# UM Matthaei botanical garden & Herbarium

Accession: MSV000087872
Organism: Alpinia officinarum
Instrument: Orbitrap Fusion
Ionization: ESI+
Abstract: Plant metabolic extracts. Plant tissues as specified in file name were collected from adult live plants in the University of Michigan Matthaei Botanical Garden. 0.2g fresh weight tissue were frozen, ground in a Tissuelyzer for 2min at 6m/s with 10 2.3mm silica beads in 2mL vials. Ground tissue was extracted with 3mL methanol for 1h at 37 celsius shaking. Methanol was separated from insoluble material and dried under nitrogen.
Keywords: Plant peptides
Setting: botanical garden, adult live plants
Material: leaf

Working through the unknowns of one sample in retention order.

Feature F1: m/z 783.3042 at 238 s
165.0053, int 2 / 251.2955, int 2 / 286.7414, int 2 / 338.1481, int 3 / 338.1828, int 3 / 458.1896, int 3 / 459.1991, int 11 (C23H32NaO8+) / 620.2416, int 7 (C29H41NaO13+•)
621.2505, int 58 (C29H42NaO13+) / 651.7687, int 2 / 783.3035, int 100 (C35H52NaO18+ (precursor))
Best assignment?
C35H52NaO18+; most likely C35H52O18 as [M+Na]+. No structure assigned. Another ion of the same compound would help confirm this. Estimated probability 0.90.

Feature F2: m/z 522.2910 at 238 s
73.0290, int 15 (C3H5O2+) / 85.0289, int 18 (C4H5O2+) / 97.0289, int 10 (C5H5O2+) / 115.0391, int 18 (C5H7O3+) / 121.1010, int 11 (C9H13+) / 129.0547, int 11 (C6H9O3+) / 133.0494, int 14 (C5H9O4+) / 133.1010, int 21 (C10H13+)
147.0649, int 20 (C6H11O4+) / 147.1166, int 25 (C11H15+) / 159.1164, int 10 (C12H15+) / 173.1323, int 32 (C13H17+) / 175.1479, int 95 (C13H19+) / 187.1479, int 37 (C14H19+) / 193.1587, int 33 (C13H21O+) / 199.1483, int 10 (C15H19+)
217.1584, int 17 (C15H21O+) / 253.1579, int 11 (C18H21O+) / 271.1690, int 37 (C18H23O2+) / 289.1794, int 72 / 307.1899, int 100 / 325.2006, int 28 (C18H29O5+)
What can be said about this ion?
C24H44NO11+; most likely C24H40O11 as [M+NH4]+. No structure assigned. Estimated probability 0.98.

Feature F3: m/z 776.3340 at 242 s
85.0290, int 5 (C4H5O2+) / 167.0700, int 51 (C9H11O3+) / 193.0858, int 42 (C11H13O3+) / 207.1013, int 100 (C12H15O3+) / 211.0962, int 34 (C11H15O4+) / 212.7641, int 2 / 237.1123, int 9 (C13H17O4+) / 245.1180, int 2
338.1807, int 4 (C14H28NO8+) / 399.1787, int 17 / 417.1880, int 3 / 670.5658, int 2 / 713.1625, int 3
Which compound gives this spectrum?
Tentative composition C35H54NO18+. Estimated probability 0.70.
Structure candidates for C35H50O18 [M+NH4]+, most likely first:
  0.34 COCC=Cc1cc(OC)c(OC(COC2OC(CO)C(O)C(O)C2O)Cc2cc(OC)c(OC3OC(CO)C(O)C(O)C3O)c(OC)c2)c(OC)c1
  0.66 other

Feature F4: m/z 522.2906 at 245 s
73.0289, int 14 (C3H5O2+) / 85.0288, int 19 (C4H5O2+) / 115.0390, int 16 (C5H7O3+) / 119.0858, int 15 (C9H11+) / 121.1014, int 10 (C9H13+) / 133.0494, int 16 (C5H9O4+) / 133.1015, int 15 (C10H13+) / 147.0650, int 23 (C6H11O4+)
147.1166, int 19 (C11H15+) / 173.1323, int 29 (C13H17+) / 175.1480, int 96 (C13H19+) / 185.1330, int 13 (C14H17+) / 187.1480, int 35 (C14H19+) / 193.1586, int 35 (C13H21O+) / 199.1485, int 11 (C15H19+) / 217.1585, int 12 (C15H21O+)
253.1582, int 12 (C18H21O+) / 259.1690, int 13 (C17H23O2+) / 271.1688, int 43 (C18H23O2+) / 289.1795, int 74 / 307.1899, int 100 / 325.2006, int 18 (C18H29O5+)
What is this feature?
C24H44NO11+; most likely C24H40O11 as [M+NH4]+. No structure assigned. Estimated probability 0.98.

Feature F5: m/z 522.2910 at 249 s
85.0289, int 5 (C4H5O2+) / 92.8602, int 5 / 93.9720, int 5 / 105.0764, int 4 / 119.0858, int 8 (C9H11+) / 121.1010, int 5 (C9H13+) / 133.1010, int 12 (C10H13+) / 147.0654, int 4 (C6H11O4+)
147.1167, int 13 (C11H15+) / 175.1480, int 100 (C13H19+) / 181.0852, int 5 (C10H13O3+) / 193.1583, int 40 (C13H21O+) / 289.1793, int 20 / 296.6908, int 5 / 307.1890, int 22 / 338.1862, int 7
471.0787, int 6
What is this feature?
C24H44NO11+; most likely C24H40O11 as [M+NH4]+. No structure assigned. Estimated probability 0.89.

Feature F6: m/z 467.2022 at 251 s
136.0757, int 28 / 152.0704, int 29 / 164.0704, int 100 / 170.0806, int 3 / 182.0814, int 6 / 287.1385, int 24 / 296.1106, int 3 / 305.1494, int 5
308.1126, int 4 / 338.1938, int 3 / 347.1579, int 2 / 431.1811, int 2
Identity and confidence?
Neutral losses: C6H12O6 to 287.1385. Candidate ion formulas, none certain: C22H31N2O9+ 0.50.

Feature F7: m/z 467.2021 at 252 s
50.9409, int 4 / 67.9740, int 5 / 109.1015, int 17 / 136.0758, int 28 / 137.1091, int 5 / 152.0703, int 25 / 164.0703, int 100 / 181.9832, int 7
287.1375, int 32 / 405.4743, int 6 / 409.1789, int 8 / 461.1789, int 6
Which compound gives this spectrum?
Neutral losses: C6H12O6 to 287.1375. Small ions: 109.1015 C8H13+.

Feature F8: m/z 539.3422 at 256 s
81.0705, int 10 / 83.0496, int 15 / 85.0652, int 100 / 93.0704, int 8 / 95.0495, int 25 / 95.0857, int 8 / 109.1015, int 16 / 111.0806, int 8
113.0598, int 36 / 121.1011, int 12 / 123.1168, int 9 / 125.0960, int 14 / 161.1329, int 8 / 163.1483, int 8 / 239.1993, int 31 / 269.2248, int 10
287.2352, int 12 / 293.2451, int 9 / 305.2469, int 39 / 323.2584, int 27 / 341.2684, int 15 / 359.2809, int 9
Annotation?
Small ions: 163.1483 C12H19+, 161.1329 C12H17+, 123.1168 C9H15+, 121.1011 C9H13+, 111.0806 C7H11O+, 109.1015 C8H13+, 95.0857 C7H11+, 95.0495 C6H7O+, 93.0704 C7H9+, 85.0652 C5H9O+, 83.0496 C5H7O+, 81.0705 C6H9+.
